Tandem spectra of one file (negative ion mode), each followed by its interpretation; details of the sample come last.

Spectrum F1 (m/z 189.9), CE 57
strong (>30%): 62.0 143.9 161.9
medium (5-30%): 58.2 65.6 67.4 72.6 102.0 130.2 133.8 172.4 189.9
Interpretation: Likely inorganic or metal-containing ion. A better scan would help confirm this. Retention 0.7 min.

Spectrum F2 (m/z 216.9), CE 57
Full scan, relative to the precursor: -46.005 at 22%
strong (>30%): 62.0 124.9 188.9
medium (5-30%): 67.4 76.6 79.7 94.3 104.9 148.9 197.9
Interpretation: Likely inorganic or metal-containing ion. A better scan would help confirm this. Retention 0.7 min.

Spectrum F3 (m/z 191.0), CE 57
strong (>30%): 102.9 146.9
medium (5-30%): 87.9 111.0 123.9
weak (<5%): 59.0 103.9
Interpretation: The ion is C6H7O7-. A better scan would help confirm this. The spectrum may be mixed. Retention 0.7 min.

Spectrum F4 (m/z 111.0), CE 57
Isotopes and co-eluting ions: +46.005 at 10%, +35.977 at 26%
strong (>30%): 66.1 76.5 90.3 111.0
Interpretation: Ion formula probably C5H3O3-. Possibly formed in the source. Retention 0.7 min.

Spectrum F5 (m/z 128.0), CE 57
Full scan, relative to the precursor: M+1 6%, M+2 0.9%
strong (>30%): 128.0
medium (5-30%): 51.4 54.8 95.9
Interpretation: Ion formula probably C5H6NO3-. A better scan would help confirm this. Retention 0.7 min.

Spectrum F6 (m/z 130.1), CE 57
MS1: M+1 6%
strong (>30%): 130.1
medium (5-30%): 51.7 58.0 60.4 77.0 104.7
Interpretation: The ion is C6H12NO2-. A better scan would help confirm this. Retention 0.7 min.

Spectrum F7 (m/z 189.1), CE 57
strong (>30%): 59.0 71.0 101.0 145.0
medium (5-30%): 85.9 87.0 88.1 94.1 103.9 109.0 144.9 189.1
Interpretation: Ion formula probably C8H13O5-. This ion alone may not settle the call. The spectrum may be mixed. Retention 0.7 min.

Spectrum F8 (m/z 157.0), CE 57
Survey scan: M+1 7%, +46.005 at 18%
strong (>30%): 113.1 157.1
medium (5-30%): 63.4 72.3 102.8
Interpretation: The ion is C7H9O4-. A better scan would help confirm this. Retention 0.7 min.

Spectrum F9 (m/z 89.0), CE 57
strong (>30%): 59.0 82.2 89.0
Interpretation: The ion is C3H5O3-. A better scan would help confirm this. Retention 0.7 min.

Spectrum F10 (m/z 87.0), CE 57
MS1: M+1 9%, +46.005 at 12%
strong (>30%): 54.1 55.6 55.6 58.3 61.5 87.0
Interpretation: Ion formula probably C4H7O2-. Possibly formed in the source. Retention 0.8 min.

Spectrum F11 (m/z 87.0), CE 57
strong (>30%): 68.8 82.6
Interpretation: Ion formula probably C3H3O3-. Possibly formed in the source. Retention 0.8 min.

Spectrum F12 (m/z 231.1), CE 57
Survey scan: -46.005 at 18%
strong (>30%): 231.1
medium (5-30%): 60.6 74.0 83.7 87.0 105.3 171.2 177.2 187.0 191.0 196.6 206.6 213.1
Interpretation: Ion formula probably C10H15O6-. A better scan would help confirm this. Retention 0.8 min.

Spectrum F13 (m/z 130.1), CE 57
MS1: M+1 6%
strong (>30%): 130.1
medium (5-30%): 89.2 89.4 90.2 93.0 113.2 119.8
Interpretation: The ion is C6H12NO2-. A better scan would help confirm this. Retention 0.8 min.

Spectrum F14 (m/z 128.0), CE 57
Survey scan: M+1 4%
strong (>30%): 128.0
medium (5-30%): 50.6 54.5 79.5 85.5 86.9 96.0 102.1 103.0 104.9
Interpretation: Ion formula probably C5H6NO3-. A better scan would help confirm this. Retention 0.8 min.

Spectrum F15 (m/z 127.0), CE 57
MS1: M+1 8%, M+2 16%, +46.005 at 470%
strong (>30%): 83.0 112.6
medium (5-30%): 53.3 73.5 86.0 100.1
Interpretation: Ion formula probably C6H7O3-. This ion alone may not settle the call. Retention 0.8 min.

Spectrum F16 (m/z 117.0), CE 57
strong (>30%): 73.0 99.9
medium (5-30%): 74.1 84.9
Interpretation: The ion is C4H5O4-. A better scan would help confirm this. The spectrum may be mixed. Retention 0.8 min.

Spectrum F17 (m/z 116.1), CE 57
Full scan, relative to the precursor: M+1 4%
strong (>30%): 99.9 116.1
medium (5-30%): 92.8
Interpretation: The ion is C5H10NO2-. A better scan would help confirm this. Retention 0.8 min.

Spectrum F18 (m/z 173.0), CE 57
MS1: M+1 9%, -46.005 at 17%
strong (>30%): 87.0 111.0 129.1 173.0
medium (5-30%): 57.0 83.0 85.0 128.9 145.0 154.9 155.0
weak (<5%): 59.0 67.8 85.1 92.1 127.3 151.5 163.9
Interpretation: Ion formula probably C7H9O5-. A better scan would help confirm this. Retention 0.9 min.

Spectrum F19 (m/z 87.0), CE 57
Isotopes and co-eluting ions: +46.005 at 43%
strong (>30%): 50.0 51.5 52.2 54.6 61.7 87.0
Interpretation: The ion is C3H3O3-. Possibly formed in the source. Retention 0.9 min.

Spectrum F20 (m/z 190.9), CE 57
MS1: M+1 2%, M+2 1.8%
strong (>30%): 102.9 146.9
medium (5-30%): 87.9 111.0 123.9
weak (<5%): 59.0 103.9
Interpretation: Likely inorganic or metal-containing ion. A better scan would help confirm this. Retention 0.9 min.

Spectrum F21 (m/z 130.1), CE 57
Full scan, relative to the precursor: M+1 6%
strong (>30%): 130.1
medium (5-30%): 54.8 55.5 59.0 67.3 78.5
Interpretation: Ion formula probably C6H12NO2-. A better scan would help confirm this. Retention 0.9 min.

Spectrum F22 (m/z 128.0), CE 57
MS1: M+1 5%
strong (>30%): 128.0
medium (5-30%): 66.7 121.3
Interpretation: Ion formula probably C5H6NO3-. A better scan would help confirm this. Retention 0.9 min.

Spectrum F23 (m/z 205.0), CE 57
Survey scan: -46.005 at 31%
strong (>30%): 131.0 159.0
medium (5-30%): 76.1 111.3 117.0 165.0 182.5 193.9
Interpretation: Ion formula probably C10H5O5-. A better scan would help confirm this. Retention 0.9 min.

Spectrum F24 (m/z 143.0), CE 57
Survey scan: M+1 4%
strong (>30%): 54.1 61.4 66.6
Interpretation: The ion is C6H7O4-. A better scan would help confirm this. Retention 0.9 min.

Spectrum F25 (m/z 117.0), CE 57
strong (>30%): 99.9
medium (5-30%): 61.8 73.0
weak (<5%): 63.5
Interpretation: The ion is C4H5O4-. A better scan would help confirm this. The spectrum may be mixed. Retention 0.9 min.

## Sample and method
Mass spectrometer: Thermo Q Exactive HF hybrid Orbitrap
Run type: blank
Title: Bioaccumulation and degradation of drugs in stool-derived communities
